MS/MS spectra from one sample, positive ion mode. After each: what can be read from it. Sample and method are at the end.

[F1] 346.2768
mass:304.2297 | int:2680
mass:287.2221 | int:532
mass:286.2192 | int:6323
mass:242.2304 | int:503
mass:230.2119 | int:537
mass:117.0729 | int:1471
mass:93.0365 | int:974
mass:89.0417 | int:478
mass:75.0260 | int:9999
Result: Candidate ion formulas, none certain: C19H40NO2S+ 0.16. Mass differences fit C3H6 to 304.2297. Elutes at 1.8 min.

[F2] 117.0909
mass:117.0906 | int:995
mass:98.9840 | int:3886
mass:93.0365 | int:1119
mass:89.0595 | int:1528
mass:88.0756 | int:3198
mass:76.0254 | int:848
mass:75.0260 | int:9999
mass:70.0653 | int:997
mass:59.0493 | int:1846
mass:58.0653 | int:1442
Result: Likely formula C6H12O2 ([M+H]+, ion C6H13O2+). Much of the strong signal is not assigned to this ion. Elutes at 1.9 min.

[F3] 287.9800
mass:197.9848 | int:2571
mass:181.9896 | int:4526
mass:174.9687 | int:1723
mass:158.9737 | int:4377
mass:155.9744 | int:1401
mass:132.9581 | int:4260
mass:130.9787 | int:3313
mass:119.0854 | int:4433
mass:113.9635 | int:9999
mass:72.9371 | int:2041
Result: Reads as inorganic or metal-containing ion. Estimated probability 0.80. Elutes at 1.9 min.

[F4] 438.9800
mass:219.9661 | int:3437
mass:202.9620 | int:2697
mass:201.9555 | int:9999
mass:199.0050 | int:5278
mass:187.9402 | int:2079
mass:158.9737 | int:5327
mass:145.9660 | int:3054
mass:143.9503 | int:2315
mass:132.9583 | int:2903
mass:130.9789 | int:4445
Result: Reads as inorganic or metal-containing ion. Estimated probability 0.80. Elutes at 1.9 min.

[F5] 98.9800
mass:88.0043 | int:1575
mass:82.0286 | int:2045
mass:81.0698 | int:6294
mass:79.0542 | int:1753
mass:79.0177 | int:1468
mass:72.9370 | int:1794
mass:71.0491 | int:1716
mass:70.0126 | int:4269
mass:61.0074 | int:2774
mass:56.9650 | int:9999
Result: No annotation. Elutes at 1.9 min.

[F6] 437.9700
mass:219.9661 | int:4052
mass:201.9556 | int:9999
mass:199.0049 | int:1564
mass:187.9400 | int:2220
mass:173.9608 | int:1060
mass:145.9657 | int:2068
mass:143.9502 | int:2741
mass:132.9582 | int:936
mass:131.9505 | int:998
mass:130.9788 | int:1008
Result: Reads as inorganic or metal-containing ion. Estimated probability 0.80. Elutes at 1.9 min.

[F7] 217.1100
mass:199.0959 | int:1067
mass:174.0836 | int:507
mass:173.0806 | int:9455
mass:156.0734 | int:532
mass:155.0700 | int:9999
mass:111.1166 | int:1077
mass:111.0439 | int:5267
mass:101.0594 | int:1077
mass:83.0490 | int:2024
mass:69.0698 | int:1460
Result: [M+H]+ of C10H16O5; best candidate, uncertain: Lactone G (AA-DEG), O=C1CCCCC(=O)OCCOCCO1. Estimated probability 0.66. Elutes at 1.9 min.
Candidates, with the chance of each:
- Lactone G (AA-DEG), O=C1CCCCC(=O)OCCOCCO1 as [M+H]+, p=0.66
- bis(2-hydroxyethyl) hexanedioate, O=C(CCCCC(=O)OCCO)OCCO as [M+H-H2O]+, p=0.07
- 6-[2-(2-hydroxyethoxy)ethoxy]-6-oxohexanoic acid, O=C(O)CCCCC(=O)OCCOCCO as [M+H-H2O]+, p=0.06
- none of these, p=0.21
Assigned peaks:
- 69.0698 C5H9+
- 83.0490 C5H7O+
- 101.0594 C5H9O2+
- 111.0439 C6H7O2+
- 111.1166 C8H15+
- 155.0700 C8H11O3+ (loss of C2H6O2)
- 173.0806 C8H13O4+ (loss of C2H4O)
- 199.0959 C10H15O4+ (loss of H2O)

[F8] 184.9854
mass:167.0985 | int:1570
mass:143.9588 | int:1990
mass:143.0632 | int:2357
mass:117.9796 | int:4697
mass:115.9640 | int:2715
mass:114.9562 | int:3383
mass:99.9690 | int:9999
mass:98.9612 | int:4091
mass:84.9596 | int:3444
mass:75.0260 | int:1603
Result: Ion formula C5H6KO5+; adduct and structure open. This ion alone may not settle the call. Much of the strong signal is not assigned to this ion. Elutes at 1.9 min.

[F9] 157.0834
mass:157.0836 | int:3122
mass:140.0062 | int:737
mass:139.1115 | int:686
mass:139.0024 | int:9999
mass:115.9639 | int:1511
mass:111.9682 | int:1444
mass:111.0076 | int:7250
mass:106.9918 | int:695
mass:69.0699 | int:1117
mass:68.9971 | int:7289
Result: Ion formula probably C6H14NaO3+. A better scan would help confirm this. Much of the strong signal is not assigned to this ion. Elutes at 1.9 min.

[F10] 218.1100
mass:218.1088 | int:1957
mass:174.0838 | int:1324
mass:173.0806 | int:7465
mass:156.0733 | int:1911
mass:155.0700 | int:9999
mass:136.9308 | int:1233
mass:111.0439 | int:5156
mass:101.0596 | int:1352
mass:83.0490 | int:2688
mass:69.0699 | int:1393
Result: [M+H]+ of C10H16O5; best candidate, uncertain: Lactone G (AA-DEG), O=C1CCCCC(=O)OCCOCCO1. What was isolated is the M+1 isotope of that ion. Estimated probability 0.63. Elutes at 1.9 min.

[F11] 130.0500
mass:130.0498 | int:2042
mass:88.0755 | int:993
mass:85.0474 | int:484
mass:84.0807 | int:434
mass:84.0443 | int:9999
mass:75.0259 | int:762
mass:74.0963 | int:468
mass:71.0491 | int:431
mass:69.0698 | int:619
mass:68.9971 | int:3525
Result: Likely formula C5H7NO3 ([M+H]+, ion C5H8NO3+). Likely class: Carboxylic acids and derivatives. Estimated probability 0.78. Elutes at 1.9 min.
Candidates, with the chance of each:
- Pyroglutamic acid, O=C1CCC(C(=O)O)N1 as [M+H]+, p=0.28
- glutamic acid, NC(CCC(=O)O)C(=O)O as [M+H-H2O]+, p=0.14
- 4-hydroxy-2,3-dihydro-1H-pyrrole-2-carboxylic acid, O=C(O)C1CC(O)=CN1 as [M+H]+, p=0.07
- 3,4-dihydro-2H-1,4-oxazine-3-carboxylic acid, O=C(O)C1COC=CN1 as [M+H]+, p=0.05
- none of these, p=0.46
Assigned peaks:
- 68.9971 C3HO2+ (loss of C2H7NO)
- 71.0491 C4H7O+ (loss of CHNO2)
- 84.0443 C4H6NO+ (loss of CH2O2)
- 130.0498 C5H8NO3+ (precursor)

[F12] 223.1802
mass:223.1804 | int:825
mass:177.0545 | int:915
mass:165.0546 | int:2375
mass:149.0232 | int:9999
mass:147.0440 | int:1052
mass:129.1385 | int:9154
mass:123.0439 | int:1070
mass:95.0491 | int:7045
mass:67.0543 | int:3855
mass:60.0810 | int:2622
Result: Likely formula C13H22N2O ([M+H]+, ion C13H23N2O+). Estimated probability 0.96. Elutes at 1.9 min.
Candidates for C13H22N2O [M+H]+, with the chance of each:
- Nigragillin, CC=CC=CC(=O)N1CC(C)N(C)CC1C, p=0.28
- 1-(2,4,6-trimethylpiperazin-1-yl)hexa-2,4-dien-1-one, CC=CC=CC(=O)N1C(C)CN(C)CC1C, p=0.10
- none of these, p=0.62
Assigned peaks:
- 60.0810 C3H10N+
- 67.0543 C5H7+
- 95.0491 C6H7O+
- 129.1385 C7H17N2+ (loss of C6H6O)
- 223.1804 C13H23N2O+ (precursor)

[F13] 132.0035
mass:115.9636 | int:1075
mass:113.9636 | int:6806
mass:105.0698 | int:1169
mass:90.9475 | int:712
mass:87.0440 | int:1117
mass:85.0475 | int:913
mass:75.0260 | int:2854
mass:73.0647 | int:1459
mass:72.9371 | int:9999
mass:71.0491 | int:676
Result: Not annotated. Elutes at 1.9 min.

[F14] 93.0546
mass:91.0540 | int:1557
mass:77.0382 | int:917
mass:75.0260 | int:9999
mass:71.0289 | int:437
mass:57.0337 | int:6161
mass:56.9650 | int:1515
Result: Ion formula C3H9O3+; adduct and structure open. Much of the strong signal is not assigned to this ion. Elutes at 1.9 min.

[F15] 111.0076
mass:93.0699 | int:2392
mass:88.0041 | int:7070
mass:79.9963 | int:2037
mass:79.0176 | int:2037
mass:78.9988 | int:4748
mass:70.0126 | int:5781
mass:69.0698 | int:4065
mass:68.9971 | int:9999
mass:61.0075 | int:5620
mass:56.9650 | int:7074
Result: Ion formula probably C5H3O3+. May be an in-source fragment. Much of the strong signal is not assigned to this ion. Elutes at 1.9 min.

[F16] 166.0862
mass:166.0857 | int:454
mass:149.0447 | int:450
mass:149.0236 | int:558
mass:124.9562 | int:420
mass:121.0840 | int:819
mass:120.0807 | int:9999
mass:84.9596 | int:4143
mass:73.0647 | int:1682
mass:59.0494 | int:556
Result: [M+H]+ of C9H11NO2, probably Phenylalanine, NC(Cc1ccccc1)C(=O)O. Estimated probability 0.85. Elutes at 1.9 min.
Candidates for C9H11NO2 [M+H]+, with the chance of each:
- Phenylalanine, NC(Cc1ccccc1)C(=O)O, p=0.85
- none of these, p=0.15
Assigned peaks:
- 59.0494 C3H7O+
- 73.0647 C4H9O+ (loss of C5H3NO)
- 120.0807 C8H10N+ phenylalanine immonium
- 166.0857 C9H12NO2+ (precursor)

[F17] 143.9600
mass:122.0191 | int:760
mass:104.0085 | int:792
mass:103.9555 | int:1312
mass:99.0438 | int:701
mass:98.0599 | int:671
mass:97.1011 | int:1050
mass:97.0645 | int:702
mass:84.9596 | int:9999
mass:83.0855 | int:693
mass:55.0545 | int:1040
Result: Not annotated. Elutes at 2.0 min.

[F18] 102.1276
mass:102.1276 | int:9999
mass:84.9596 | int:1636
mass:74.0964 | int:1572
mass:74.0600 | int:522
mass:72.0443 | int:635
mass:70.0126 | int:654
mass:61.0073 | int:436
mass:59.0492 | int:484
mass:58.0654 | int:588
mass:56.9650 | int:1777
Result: Ion formula C6H16N+; adduct and structure open. Elutes at 2.0 min.

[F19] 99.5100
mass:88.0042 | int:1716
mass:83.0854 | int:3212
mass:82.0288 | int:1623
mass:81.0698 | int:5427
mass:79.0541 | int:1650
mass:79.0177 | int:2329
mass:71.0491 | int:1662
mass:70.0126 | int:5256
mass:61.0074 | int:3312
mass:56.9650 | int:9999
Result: Unknown. Elutes at 2.0 min.

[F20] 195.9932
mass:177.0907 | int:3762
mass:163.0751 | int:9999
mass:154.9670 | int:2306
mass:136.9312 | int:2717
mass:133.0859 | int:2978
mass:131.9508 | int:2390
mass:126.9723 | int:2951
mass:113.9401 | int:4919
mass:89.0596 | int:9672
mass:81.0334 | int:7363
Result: Reads as metal adduct ion. Estimated probability 0.69. Elutes at 2.0 min.

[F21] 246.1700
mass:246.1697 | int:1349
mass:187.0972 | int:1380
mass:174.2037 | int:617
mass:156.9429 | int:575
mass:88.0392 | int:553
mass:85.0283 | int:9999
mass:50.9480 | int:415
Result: Ion formula probably C12H24NO4+. Estimated probability 0.63. Elutes at 2.0 min.
Assigned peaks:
- 85.0283 C4H5O2+
- 88.0392 C3H6NO2+
- 187.0972 C9H15O4+ (loss of C3H9N)
- 246.1697 C12H24NO4+ (precursor)

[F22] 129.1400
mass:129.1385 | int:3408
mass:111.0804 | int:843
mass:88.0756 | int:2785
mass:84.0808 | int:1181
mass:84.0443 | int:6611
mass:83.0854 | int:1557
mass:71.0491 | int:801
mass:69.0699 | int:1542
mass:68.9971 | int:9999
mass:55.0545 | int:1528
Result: Ion formula probably C7H17N2+. Much of the strong signal is not assigned to this ion. Elutes at 2.0 min.

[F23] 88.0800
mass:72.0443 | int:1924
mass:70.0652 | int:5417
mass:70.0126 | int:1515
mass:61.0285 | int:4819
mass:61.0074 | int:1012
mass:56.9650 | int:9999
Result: No confident match or formula. Elutes at 2.0 min.

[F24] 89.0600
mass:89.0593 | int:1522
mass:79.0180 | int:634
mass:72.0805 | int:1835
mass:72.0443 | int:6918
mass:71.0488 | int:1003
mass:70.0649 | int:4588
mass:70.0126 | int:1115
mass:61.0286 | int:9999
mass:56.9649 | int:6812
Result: Mass differences fit H2O to 71.0488, C2H4 to 61.0286. By mass alone: 61.0286 C2H5O2+. Elutes at 2.0 min.

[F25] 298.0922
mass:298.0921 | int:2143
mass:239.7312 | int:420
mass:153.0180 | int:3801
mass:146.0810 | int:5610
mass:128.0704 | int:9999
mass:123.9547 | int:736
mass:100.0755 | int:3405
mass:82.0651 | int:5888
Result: Likely formula C13H15NO7 ([M+H]+, ion C13H16NO7+). Estimated probability 0.86. Elutes at 2.0 min.
Assigned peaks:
- 82.0651 C5H8N+
- 100.0755 C5H10NO+
- 128.0704 C6H10NO2+
- 146.0810 C6H12NO3+
- 153.0180 C7H5O4+
- 298.0921 C13H16NO7+ (precursor)

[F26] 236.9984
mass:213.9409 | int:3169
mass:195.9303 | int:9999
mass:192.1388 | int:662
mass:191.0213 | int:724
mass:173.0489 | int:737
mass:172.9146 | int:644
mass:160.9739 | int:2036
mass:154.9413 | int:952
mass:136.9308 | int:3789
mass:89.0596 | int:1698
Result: Reads as inorganic or metal-containing ion. Estimated probability 0.80. Elutes at 2.0 min.

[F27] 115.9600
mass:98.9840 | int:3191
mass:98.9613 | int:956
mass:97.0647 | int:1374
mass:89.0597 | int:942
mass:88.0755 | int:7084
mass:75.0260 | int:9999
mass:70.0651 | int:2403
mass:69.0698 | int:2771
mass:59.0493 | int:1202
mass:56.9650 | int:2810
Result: Unknown. Elutes at 2.0 min.

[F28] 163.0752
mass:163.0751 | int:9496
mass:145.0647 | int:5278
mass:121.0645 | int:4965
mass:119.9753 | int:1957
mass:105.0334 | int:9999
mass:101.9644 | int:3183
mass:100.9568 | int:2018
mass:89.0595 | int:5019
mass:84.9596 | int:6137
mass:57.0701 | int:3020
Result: Ion formula C10H11O2+; adduct and structure open. May be an in-source fragment. Elutes at 2.0 min.

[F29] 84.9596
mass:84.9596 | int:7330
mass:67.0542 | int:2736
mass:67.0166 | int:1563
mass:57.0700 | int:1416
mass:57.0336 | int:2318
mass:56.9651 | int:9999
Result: Mass differences fit CO to 56.9651. Elutes at 2.1 min.

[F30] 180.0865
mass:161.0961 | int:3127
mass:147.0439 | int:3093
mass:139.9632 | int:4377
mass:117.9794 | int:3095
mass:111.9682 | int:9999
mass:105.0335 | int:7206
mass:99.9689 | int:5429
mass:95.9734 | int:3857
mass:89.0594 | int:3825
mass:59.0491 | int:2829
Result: Ion formula probably C6H14NO5+. A better scan would help confirm this. Much of the strong signal is not assigned to this ion. Elutes at 2.1 min.

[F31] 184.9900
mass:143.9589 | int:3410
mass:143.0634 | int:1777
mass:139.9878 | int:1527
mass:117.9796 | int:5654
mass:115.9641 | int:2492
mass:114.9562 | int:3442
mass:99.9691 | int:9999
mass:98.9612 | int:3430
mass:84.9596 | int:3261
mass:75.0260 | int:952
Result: Reads as inorganic or metal-containing ion. Estimated probability 0.80. Elutes at 2.1 min.

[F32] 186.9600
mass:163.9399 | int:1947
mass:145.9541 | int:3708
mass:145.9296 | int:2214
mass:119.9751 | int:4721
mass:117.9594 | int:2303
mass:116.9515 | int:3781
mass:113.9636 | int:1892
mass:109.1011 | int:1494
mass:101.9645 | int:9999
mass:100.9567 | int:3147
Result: Reads as inorganic or metal-containing ion. Estimated probability 0.80. Elutes at 2.1 min.

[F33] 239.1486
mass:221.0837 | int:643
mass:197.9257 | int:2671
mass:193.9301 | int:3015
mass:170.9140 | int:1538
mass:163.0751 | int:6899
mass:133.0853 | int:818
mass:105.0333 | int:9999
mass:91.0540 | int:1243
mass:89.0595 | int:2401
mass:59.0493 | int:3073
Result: Tentatively pentaethylene glycol, OCCOCCOCCOCCOCCO or a related isomer (C10H22O6, [M+H]+). Estimated probability 0.59. Elutes at 2.1 min.
Candidates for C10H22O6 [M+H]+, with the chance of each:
- pentaethylene glycol, OCCOCCOCCOCCOCCO, p=0.50
- none of these, p=0.50
Assigned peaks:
- 59.0493 C3H7O+
- 89.0595 C4H9O2+
- 91.0540 C7H7+
- 105.0333 C7H5O+
- 133.0853 C6H13O3+

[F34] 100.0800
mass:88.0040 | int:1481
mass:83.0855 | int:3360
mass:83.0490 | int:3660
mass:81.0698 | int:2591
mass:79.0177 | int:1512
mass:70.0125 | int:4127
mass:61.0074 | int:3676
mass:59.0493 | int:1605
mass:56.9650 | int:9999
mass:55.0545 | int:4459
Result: Unknown. Elutes at 2.1 min.

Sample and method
Listed for the study as a whole: Bacteria, Fungi
Mass spectrometer: Q Exactive Plus
Method: reverse phase LC-MS/MS, Q Exactive Plus
Material: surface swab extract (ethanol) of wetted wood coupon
Extract: ethanol swab extract
Title: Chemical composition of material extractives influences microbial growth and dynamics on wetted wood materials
